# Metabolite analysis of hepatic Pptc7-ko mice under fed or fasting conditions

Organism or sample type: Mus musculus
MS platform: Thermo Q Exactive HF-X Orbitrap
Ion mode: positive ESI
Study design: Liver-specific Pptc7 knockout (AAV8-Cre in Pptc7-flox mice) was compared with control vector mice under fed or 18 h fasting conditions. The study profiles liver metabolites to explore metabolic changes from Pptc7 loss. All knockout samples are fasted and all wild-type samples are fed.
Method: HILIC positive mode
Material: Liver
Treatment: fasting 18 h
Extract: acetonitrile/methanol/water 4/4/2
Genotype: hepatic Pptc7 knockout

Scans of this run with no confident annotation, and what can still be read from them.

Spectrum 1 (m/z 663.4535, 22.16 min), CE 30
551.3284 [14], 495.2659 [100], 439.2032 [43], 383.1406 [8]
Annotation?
Main product ions: 551.3284 C34H48O4P+, 495.2659 C30H40O4P+, 439.2032 C26H32O4P+, 383.1406 C22H24O4P+. Likely Tris(2,4-di-tert-butylphenyl)phosphate, CC(C)(C)c1ccc(OP(=O)(Oc2ccc(C(C)(C)C)cc2C(C)(C)C)Oc2ccc(C(C)(C)C)cc2C(C)(C)C)c(C(C)(C)C)c1 or a close isomer (C42H63O4P, [M+H]+). Estimated probability 0.83.
Structure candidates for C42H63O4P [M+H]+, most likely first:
  Tris(2,4-di-tert-butylphenyl)phosphate, CC(C)(C)c1ccc(OP(=O)(Oc2ccc(C(C)(C)C)cc2C(C)(C)C)Oc2ccc(C(C)(C)C)cc2C(C)(C)C)c(C(C)(C)C)c1: 0.43
  tris(3,5-ditert-butylphenyl) phosphate, CC(C)(C)c1cc(OP(=O)(Oc2cc(C(C)(C)C)cc(C(C)(C)C)c2)Oc2cc(C(C)(C)C)cc(C(C)(C)C)c2)cc(C(C)(C)C)c1: 0.03
  none of these: 0.54

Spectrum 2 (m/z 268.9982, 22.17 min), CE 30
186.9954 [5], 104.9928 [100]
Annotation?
Probably not a sample metabolite as such: salt cluster ion, C6H9O6Na4+. Estimated probability 0.97.

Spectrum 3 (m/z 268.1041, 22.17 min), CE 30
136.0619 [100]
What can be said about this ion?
Tentatively Adenosine, Nc1ncnc2c1ncn2C1OC(CO)C(O)C1O (C10H13N5O4, [M+H]+). Estimated probability 0.64.
Structure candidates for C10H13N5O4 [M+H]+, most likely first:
  Adenosine, Nc1ncnc2c1ncn2C1OC(CO)C(O)C1O: 0.64
  none of these: 0.36

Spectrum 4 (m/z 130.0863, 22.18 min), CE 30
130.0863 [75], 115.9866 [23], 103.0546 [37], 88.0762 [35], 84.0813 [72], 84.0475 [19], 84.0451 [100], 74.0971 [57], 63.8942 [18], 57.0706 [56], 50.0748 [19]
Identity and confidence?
Assigned ions: 84.0813 C5H10N+, 84.0451 C4H6NO+, 74.0971 C4H12N+, 57.0706 C4H9+. C6H12NO2+; most likely C6H11NO2 as [M+H]+. No structure assigned. Estimated probability 0.89. The spectrum may be mixed.
Structure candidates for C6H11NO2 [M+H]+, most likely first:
  Pipecolic acid, O=C(O)C1CCCCN1: 0.20
  cycloleucine, NC1(C(=O)O)CCCC1: 0.04
  2-imino-3-methylpentanoic acid, CCC(C)C(=N)C(=O)O: 0.04
  N-(2-methylpropyl)-2-oxoacetamide, CC(C)CNC(=O)C=O: 0.03
  none of these: 0.69

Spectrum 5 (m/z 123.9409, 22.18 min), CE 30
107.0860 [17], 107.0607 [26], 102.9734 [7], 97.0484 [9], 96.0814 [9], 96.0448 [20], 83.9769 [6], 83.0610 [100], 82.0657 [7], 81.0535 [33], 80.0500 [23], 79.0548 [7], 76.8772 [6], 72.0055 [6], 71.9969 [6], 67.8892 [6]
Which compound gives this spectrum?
Not annotated.

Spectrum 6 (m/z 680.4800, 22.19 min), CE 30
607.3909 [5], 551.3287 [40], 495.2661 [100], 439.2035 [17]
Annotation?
Peaks explained: 551.3287 C34H48O4P+, 495.2661 C30H40O4P+, 439.2035 C26H32O4P+. [M+NH4]+ of C42H63O4P; a weak lead is Tris(2,4-di-tert-butylphenyl)phosphate, CC(C)(C)c1ccc(OP(=O)(Oc2ccc(C(C)(C)C)cc2C(C)(C)C)Oc2ccc(C(C)(C)C)cc2C(C)(C)C)c(C(C)(C)C)c1 or something close to it. Estimated probability 0.61.
Structure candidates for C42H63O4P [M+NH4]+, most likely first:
  Tris(2,4-di-tert-butylphenyl)phosphate, CC(C)(C)c1ccc(OP(=O)(Oc2ccc(C(C)(C)C)cc2C(C)(C)C)Oc2ccc(C(C)(C)C)cc2C(C)(C)C)c(C(C)(C)C)c1: 0.31
  tris(3,5-ditert-butylphenyl) phosphate, CC(C)(C)c1cc(OP(=O)(Oc2cc(C(C)(C)C)cc(C(C)(C)C)c2)Oc2cc(C(C)(C)C)cc(C(C)(C)C)c2)cc(C(C)(C)C)c1: 0.03
  none of these: 0.66

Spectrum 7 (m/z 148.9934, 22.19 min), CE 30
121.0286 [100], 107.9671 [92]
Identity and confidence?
Likely inorganic or metal-containing ion. A better scan would help confirm this. Estimated probability 0.78.

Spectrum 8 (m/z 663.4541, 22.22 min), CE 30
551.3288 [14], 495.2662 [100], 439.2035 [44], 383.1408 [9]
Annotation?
Likely Tris(2,4-di-tert-butylphenyl)phosphate, CC(C)(C)c1ccc(OP(=O)(Oc2ccc(C(C)(C)C)cc2C(C)(C)C)Oc2ccc(C(C)(C)C)cc2C(C)(C)C)c(C(C)(C)C)c1 or a close isomer (C42H63O4P, [M+H]+). Estimated probability 0.83.
Structure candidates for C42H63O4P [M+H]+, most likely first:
  Tris(2,4-di-tert-butylphenyl)phosphate, CC(C)(C)c1ccc(OP(=O)(Oc2ccc(C(C)(C)C)cc2C(C)(C)C)Oc2ccc(C(C)(C)C)cc2C(C)(C)C)c(C(C)(C)C)c1: 0.43
  tris(3,5-ditert-butylphenyl) phosphate, CC(C)(C)c1cc(OP(=O)(Oc2cc(C(C)(C)C)cc(C(C)(C)C)c2)Oc2cc(C(C)(C)C)cc(C(C)(C)C)c2)cc(C(C)(C)C)c1: 0.03
  none of these: 0.54

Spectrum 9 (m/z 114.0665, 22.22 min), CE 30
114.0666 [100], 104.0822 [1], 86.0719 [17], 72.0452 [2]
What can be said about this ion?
Peaks explained: 86.0719 C3H8N3+, 72.0452 C3H6NO+. Likely Creatinine, CN1CC(=O)NC1=N or a close isomer (C4H7N3O, [M+H]+). Estimated probability 0.71.
Structure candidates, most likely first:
  Creatinine, CN1CC(=O)NC1=N as [M+H]+: 0.36
  Creatine, CN(CC(=O)O)C(=N)N as [M+H-H2O]+: 0.05
  none of these: 0.59

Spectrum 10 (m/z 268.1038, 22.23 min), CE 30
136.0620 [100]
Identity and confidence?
Tentatively Adenosine, Nc1ncnc2c1ncn2C1OC(CO)C(O)C1O (C10H13N5O4, [M+H]+). Estimated probability 0.64.
Structure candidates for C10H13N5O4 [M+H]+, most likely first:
  Adenosine, Nc1ncnc2c1ncn2C1OC(CO)C(O)C1O: 0.64
  none of these: 0.36

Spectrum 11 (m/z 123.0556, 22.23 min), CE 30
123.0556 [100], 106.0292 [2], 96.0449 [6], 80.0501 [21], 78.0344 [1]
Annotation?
Fragment formulas: 96.0449 C5H6NO+, 80.0501 C5H6N+. Tentatively Nicotinamide, NC(=O)c1cccnc1 (C6H6N2O, [M+H]+). Class: Pyridines and derivatives. Estimated probability 0.65.
Structure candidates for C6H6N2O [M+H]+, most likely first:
  Nicotinamide, NC(=O)c1cccnc1: 0.65
  none of these: 0.35

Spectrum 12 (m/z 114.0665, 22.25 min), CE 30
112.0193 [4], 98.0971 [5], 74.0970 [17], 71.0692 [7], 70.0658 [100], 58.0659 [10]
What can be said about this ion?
The ion is C4H8N3O+. A better scan would help confirm this.

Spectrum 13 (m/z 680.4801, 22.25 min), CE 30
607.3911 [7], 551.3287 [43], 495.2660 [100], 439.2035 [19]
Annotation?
Fragments: 551.3287 C34H48O4P+, 495.2660 C30H40O4P+, 439.2035 C26H32O4P+. [M+NH4]+ of C42H63O4P; a weak lead is Tris(2,4-di-tert-butylphenyl)phosphate, CC(C)(C)c1ccc(OP(=O)(Oc2ccc(C(C)(C)C)cc2C(C)(C)C)Oc2ccc(C(C)(C)C)cc2C(C)(C)C)c(C(C)(C)C)c1 or something close to it. Estimated probability 0.63.
Structure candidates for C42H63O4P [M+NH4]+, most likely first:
  Tris(2,4-di-tert-butylphenyl)phosphate, CC(C)(C)c1ccc(OP(=O)(Oc2ccc(C(C)(C)C)cc2C(C)(C)C)Oc2ccc(C(C)(C)C)cc2C(C)(C)C)c(C(C)(C)C)c1: 0.32
  none of these: 0.68

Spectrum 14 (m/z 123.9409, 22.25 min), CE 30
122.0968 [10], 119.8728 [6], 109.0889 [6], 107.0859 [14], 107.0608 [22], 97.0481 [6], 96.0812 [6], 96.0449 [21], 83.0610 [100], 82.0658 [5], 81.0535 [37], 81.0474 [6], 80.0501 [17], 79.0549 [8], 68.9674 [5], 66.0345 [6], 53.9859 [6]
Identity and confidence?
Unassigned.

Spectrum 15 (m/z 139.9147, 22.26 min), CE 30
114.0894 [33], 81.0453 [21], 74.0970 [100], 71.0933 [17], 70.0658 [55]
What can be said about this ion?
No annotation.

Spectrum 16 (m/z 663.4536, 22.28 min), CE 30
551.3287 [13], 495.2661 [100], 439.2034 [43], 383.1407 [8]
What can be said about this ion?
Peaks explained: 551.3287 C34H48O4P+, 495.2661 C30H40O4P+, 439.2034 C26H32O4P+, 383.1407 C22H24O4P+. Likely Tris(2,4-di-tert-butylphenyl)phosphate, CC(C)(C)c1ccc(OP(=O)(Oc2ccc(C(C)(C)C)cc2C(C)(C)C)Oc2ccc(C(C)(C)C)cc2C(C)(C)C)c(C(C)(C)C)c1 or a close isomer (C42H63O4P, [M+H]+). Estimated probability 0.83.
Structure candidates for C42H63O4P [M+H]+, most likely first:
  Tris(2,4-di-tert-butylphenyl)phosphate, CC(C)(C)c1ccc(OP(=O)(Oc2ccc(C(C)(C)C)cc2C(C)(C)C)Oc2ccc(C(C)(C)C)cc2C(C)(C)C)c(C(C)(C)C)c1: 0.43
  tris(3,5-ditert-butylphenyl) phosphate, CC(C)(C)c1cc(OP(=O)(Oc2cc(C(C)(C)C)cc(C(C)(C)C)c2)Oc2cc(C(C)(C)C)cc(C(C)(C)C)c2)cc(C(C)(C)C)c1: 0.03
  none of these: 0.54

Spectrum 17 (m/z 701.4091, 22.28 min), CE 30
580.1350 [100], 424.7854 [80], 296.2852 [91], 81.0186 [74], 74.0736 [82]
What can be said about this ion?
The ion is C42H63KO4P+. This ion alone may not settle the call.

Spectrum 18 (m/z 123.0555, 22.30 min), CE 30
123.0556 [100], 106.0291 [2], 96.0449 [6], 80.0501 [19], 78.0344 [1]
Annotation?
Peaks explained: 106.0291 C6H4NO+, 96.0449 C5H6NO+, 80.0501 C5H6N+, 78.0344 C5H4N+. Tentatively Nicotinamide, NC(=O)c1cccnc1 (C6H6N2O, [M+H]+). Estimated probability 0.65.
Structure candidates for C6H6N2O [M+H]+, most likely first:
  Nicotinamide, NC(=O)c1cccnc1: 0.65
  none of these: 0.35

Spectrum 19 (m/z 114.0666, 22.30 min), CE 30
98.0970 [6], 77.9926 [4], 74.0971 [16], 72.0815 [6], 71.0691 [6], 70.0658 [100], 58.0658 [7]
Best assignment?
The ion is C4H8N3O+. A better scan would help confirm this.

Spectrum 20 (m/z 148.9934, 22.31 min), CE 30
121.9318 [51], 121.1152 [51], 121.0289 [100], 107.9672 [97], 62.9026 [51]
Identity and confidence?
Likely inorganic or metal-containing ion. A better scan would help confirm this. Estimated probability 0.78.

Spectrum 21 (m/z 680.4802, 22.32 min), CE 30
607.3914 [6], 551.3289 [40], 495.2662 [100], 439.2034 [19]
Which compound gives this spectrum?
Fragment formulas: 551.3289 C34H48O4P+, 495.2662 C30H40O4P+. [M+NH4]+ of C42H63O4P; a weak lead is Tris(2,4-di-tert-butylphenyl)phosphate, CC(C)(C)c1ccc(OP(=O)(Oc2ccc(C(C)(C)C)cc2C(C)(C)C)Oc2ccc(C(C)(C)C)cc2C(C)(C)C)c(C(C)(C)C)c1 or something close to it. Estimated probability 0.60.
Structure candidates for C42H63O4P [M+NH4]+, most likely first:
  Tris(2,4-di-tert-butylphenyl)phosphate, CC(C)(C)c1ccc(OP(=O)(Oc2ccc(C(C)(C)C)cc2C(C)(C)C)Oc2ccc(C(C)(C)C)cc2C(C)(C)C)c(C(C)(C)C)c1: 0.31
  tris(3,5-ditert-butylphenyl) phosphate, CC(C)(C)c1cc(OP(=O)(Oc2cc(C(C)(C)C)cc(C(C)(C)C)c2)Oc2cc(C(C)(C)C)cc(C(C)(C)C)c2)cc(C(C)(C)C)c1: 0.03
  none of these: 0.66

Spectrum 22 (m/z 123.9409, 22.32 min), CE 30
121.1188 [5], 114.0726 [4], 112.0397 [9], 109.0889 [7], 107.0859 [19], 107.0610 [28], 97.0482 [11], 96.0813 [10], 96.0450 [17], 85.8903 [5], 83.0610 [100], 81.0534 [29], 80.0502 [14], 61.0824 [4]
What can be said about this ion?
No annotation.

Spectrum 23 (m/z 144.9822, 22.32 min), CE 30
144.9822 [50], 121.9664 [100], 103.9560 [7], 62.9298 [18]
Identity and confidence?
Likely inorganic or metal-containing ion. Estimated probability 0.80.

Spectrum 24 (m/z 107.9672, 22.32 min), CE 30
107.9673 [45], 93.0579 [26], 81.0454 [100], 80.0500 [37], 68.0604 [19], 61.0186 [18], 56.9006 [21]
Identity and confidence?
Not annotated.

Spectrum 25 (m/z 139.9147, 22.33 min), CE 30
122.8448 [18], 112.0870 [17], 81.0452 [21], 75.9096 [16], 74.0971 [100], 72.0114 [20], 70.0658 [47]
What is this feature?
No confident match or formula.
